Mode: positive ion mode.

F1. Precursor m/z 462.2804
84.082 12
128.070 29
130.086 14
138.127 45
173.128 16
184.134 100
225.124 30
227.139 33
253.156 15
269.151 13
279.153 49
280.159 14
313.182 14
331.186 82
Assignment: Fragments with one fitting formula: 138.127 C9H16N+, 130.086 C6H12NO2+, 128.070 C6H10NO2+. tR 43 s.

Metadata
Species: Mus musculus
Acquired on: impact
This injection: extract: methanol-water (1:1); health: healthy; material: caecum tissue; method: C18 RP-UHPLC, Bruker Maxis Impact, positive ESI
Project: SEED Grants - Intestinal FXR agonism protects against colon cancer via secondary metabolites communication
